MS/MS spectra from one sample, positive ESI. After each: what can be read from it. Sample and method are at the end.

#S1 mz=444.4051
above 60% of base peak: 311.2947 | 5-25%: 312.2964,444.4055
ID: Best ion formula, uncertain: C26H54NO4+. Confidence 0.68. Retention 562 s.
Peak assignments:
  311.2947: C20H39O2+
  444.4055: C26H54NO4+ precursor
Chance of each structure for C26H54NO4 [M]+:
  CCCCCCCCCCCCCCCCCC(=O)OCC[N+](C)(C)CCOCCO (in silico) 11%
  something else 89%

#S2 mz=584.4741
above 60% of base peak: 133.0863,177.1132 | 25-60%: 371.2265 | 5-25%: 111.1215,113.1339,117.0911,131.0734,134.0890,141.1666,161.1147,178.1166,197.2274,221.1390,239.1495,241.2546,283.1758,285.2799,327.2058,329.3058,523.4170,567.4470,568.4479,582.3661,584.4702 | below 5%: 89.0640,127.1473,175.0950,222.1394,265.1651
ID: [M+NH4]+ of C30H62O9; a weak lead is CCCCCCCCCCCCCCOCCOCCOCCOCCOCCOCCOCCOCCO or something close to it. Likely class: Organooxygen compounds. Confidence 0.52. Retention 575 s.
Peak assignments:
  113.1339: C8H17+
  117.0911: C6H13O2+
  127.1473: C9H19+
  175.0950: C8H15O4+
  177.1132: C8H17O4+
  197.2274: C14H29+
  221.1390: C10H21O5+
  239.1495: C10H23O6+
  241.2546: C16H33O+
  265.1651: C12H25O6+
  283.1758: C12H27O7+
  285.2799: C18H37O2+
  371.2265: C16H35O9+
  523.4170: C28H59O8+ (C2H7NO lost)
  567.4470: C30H63O9+ (NH3 lost)
  568.4479: C29H62NO9+ (CH4 lost)
  584.4702: C30H66NO9+ precursor
Chance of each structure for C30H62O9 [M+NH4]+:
  CCCCCCCCCCCCCCOCCOCCOCCOCCOCCOCCOCCOCCO 52%
  something else 48%

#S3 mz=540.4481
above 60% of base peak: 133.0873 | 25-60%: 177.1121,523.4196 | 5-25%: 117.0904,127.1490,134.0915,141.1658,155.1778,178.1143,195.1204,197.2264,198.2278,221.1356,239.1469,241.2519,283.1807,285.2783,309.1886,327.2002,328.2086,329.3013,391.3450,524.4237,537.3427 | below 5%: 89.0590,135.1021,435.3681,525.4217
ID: Ion C28H62NO8+, likely [M+NH4]+ of C28H58O8; structure open. Likely class: Organooxygen compounds. A better scan would help confirm this. Confidence 0.85. Retention 577 s.
Peak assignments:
  117.0904: C6H13O2+
  127.1490: C9H19+
  135.1021: C6H15O3+
  155.1778: C11H23+
  195.1204: C8H19O5+
  197.2264: C14H29+
  239.1469: C10H23O6+
  241.2519: C16H33O+
  285.2783: C18H37O2+
  327.2002: C14H31O8+
  435.3681: C24H51O6+
  523.4196: C28H59O8+ (NH3 lost)
Chance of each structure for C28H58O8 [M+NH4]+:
  CCCCCCCCCCCCCCOCCOCCOCCOCCOCCOCCOCCO 36%
  something else 64%

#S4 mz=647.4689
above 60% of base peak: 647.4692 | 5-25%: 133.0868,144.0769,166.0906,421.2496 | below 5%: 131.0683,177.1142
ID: Ion C33H68NaO10+, likely [M+Na]+ of C33H68O10; structure open. A better scan would help confirm this. Confidence 0.72. Retention 597 s.
Peak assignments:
  131.0683: C6H11O3+
  647.4692: C33H68NaO10+ precursor
Chance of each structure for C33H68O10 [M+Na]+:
  CCCCCCCCCCCCCCCOCCOCCOCCOCCOCCOCCOCCOCCOCCO 17%
  CCCCCCCCCCCCOCC(C)OCC(C)OCC(C)OCCOCCOCCOCCOCCOCCO 7%
  CCCCCCCCCCCCCOCCOCCOCCOCCOCCOCCOCCOCCOCCOCC 6%
  something else 70%

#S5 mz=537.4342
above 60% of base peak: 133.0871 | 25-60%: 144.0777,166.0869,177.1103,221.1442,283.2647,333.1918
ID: Ion C29H61O8+, likely [M+H]+ of C29H60O8; structure open. Confidence 0.71. Retention 606 s.
Peak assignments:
  283.2647: C18H35O2+
Chance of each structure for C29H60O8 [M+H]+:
  CCCCCCCCCCCCCCCOCCOCCOCCOCCOCCOCCOCCO 44%
  CCCCCCCCCCCCCOCC(C)OCC(C)OCCOCCOCCOCCOCCO 4%
  something else 52%

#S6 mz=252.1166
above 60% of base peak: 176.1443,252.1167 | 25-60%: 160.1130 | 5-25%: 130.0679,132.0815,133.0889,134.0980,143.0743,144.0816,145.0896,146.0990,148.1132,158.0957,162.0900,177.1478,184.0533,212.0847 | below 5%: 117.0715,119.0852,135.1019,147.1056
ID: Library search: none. Ranked ion formulas (unconfirmed): C12H18N3OS+, score 0.43. Losses from the precursor: C5H8 to 184.0533. Retention 853 s.

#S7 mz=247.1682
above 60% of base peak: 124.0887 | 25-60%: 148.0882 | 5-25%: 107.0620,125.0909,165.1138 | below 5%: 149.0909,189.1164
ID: Best ion formula, uncertain: C12H19N6+. Confidence 0.74. Retention 855 s.
Peak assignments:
  107.0620: C6H7N2+
  124.0887: C6H10N3+
  148.0882: C8H10N3+ (C4H9N3 lost)
  165.1138: C8H13N4+ (C4H6N2 lost)

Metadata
Species named by the depositors: Homo sapiens
MS platform: maXis
Material: child mattress dust
Health: asthma
Study: Mattress Dust
Tags: asthma
